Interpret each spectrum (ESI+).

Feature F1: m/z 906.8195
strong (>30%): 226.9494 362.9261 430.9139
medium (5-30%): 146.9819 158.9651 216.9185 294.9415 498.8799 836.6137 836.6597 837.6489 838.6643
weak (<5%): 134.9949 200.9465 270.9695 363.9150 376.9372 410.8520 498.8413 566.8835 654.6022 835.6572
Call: Probably not a sample metabolite as such: salt cluster ion, C13H13O26Na14+. Retention time: 10.5 min.

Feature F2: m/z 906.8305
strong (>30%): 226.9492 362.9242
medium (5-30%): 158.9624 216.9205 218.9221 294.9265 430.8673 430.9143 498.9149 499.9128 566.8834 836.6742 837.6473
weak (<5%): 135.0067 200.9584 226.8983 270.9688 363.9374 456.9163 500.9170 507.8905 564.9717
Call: Probably not a sample metabolite as such: salt cluster ion, C13H9O22F6Na12+. This scan alone may not settle the call. Retention time: 10.5 min.

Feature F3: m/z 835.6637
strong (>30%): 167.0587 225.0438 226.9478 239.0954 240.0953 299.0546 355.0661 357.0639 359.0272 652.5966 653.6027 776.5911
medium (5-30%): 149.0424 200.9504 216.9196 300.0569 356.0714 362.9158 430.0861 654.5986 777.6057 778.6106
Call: Best ion formula, uncertain: C47H93N2NaO6P+. Retention time: 9.3 min.

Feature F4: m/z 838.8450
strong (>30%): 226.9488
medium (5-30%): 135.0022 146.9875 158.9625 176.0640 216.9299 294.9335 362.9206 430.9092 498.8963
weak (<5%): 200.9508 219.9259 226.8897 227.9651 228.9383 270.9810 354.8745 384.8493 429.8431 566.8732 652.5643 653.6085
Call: Probably not a sample metabolite as such: salt cluster ion, C12H8O20F6Na11+. Retention time: 10.2 min.

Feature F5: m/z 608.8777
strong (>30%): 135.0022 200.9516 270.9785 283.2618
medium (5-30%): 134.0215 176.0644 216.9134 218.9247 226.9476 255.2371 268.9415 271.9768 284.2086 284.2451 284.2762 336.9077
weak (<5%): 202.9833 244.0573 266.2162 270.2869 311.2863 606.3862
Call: Reads as inorganic or metal-containing ion. This scan alone may not settle the call. Retention time: 10.4 min.

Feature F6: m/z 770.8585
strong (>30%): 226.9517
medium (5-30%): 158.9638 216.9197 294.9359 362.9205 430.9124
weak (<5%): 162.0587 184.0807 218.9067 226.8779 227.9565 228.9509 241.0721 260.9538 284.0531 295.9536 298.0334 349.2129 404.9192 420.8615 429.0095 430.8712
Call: Probably not a sample metabolite as such: salt cluster ion, C11H7O18F6Na10+. Retention time: 10.6 min.

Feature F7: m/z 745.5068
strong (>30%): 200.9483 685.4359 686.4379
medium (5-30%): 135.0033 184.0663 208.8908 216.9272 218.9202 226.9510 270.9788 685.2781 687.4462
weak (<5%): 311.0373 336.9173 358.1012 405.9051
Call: Best ion formula, uncertain: C39H74N2O9P+. This scan alone may not settle the call. Retention time: 9.9 min.

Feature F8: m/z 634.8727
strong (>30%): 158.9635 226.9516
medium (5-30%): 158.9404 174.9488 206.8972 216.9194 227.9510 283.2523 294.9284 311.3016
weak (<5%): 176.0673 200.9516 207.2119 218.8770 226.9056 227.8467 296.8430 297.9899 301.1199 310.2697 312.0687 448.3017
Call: Reads as inorganic or metal-containing ion. This scan alone may not settle the call. Retention time: 9.8 min.

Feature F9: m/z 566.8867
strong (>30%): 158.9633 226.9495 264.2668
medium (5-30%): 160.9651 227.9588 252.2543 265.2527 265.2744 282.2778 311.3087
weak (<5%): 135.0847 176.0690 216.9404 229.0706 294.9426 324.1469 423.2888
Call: Probably not a sample metabolite as such: salt cluster ion, C8O8F12Na5+. This scan alone may not settle the call. Retention time: 10.0 min.

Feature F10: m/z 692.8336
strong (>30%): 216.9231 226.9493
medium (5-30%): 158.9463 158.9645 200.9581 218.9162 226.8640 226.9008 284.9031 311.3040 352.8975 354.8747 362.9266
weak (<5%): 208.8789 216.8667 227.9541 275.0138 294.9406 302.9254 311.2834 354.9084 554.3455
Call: Reads as inorganic or metal-containing ion. Retention time: 9.8 min.

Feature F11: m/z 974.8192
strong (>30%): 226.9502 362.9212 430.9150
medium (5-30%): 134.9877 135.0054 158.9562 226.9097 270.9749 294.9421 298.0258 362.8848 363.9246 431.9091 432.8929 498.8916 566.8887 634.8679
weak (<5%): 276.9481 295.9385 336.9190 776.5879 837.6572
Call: Probably not a sample metabolite as such: salt cluster ion, C14H14O28Na15+. Retention time: 10.7 min.

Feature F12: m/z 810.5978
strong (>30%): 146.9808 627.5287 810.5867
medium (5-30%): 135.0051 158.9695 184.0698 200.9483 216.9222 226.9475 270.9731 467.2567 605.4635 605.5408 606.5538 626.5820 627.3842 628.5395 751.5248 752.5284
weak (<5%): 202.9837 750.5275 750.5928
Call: The ion is C46H85NO8P+. Retention time: 10.1 min.

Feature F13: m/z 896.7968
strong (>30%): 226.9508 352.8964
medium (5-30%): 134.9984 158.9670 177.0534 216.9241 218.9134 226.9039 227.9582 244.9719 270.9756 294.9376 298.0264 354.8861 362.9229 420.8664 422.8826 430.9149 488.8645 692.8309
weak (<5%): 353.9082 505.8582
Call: Probably not a sample metabolite as such: salt cluster ion, C12H12O24ClNa14+. Retention time: 10.5 min.

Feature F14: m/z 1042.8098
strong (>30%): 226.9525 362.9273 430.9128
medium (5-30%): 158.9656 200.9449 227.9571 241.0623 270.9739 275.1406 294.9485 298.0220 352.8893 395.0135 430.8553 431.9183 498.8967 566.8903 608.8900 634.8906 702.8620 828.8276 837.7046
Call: Probably not a sample metabolite as such: salt cluster ion, C15H11O26F6Na14+. Retention time: 10.6 min.

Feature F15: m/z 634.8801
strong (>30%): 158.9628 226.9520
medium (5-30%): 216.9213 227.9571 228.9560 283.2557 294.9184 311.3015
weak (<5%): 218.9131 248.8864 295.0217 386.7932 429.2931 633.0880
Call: Reads as inorganic or metal-containing ion. Retention time: 9.8 min.

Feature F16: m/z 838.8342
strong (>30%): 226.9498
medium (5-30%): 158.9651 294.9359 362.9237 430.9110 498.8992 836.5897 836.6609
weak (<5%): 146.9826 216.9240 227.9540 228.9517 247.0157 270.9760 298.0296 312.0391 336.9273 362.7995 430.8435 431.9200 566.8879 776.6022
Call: Probably not a sample metabolite as such: salt cluster ion, C9H8O17F12P2Na7+. Retention time: 10.5 min.

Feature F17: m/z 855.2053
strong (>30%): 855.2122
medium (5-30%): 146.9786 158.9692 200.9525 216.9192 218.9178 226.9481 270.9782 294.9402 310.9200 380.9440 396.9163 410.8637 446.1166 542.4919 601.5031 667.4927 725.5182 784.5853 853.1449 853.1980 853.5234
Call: Best ion formula, uncertain: C42H40NaO18+. This scan alone may not settle the call. Retention time: 9.4 min.

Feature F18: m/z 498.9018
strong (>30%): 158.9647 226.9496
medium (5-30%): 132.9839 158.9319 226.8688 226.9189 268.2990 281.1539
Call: Reads as inorganic or metal-containing ion. Retention time: 9.7 min.

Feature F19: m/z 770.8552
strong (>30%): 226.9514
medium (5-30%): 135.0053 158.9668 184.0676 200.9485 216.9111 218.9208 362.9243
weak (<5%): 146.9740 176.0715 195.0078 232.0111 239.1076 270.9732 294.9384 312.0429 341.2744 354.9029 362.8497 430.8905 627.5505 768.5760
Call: Probably not a sample metabolite as such: salt cluster ion, C11H7O18F6Na10+. Retention time: 10.0 min.

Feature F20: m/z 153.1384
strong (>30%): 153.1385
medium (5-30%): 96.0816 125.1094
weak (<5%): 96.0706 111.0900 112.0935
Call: The ion is C9H17N2+. This scan alone may not settle the call. Retention time: 9.5 min.

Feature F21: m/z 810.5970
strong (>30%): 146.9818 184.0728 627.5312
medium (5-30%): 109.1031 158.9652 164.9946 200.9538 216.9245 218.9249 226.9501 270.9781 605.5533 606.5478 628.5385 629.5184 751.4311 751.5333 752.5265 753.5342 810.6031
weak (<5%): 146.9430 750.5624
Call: The ion is C46H85NO8P+. This scan alone may not settle the call. Retention time: 9.6 min.

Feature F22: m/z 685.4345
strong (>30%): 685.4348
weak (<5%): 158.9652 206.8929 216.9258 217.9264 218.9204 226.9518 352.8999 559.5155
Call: The ion is C42H63NaO4P+. Another ion of the same compound would help confirm this. Retention time: 9.9 min.

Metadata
Source given for the study: animalia
Instrument: maXis
Preparation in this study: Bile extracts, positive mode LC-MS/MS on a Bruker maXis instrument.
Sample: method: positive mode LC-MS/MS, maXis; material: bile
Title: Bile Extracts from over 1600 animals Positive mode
Keywords: Bile Acids, Animals, Bile Salts
Accession: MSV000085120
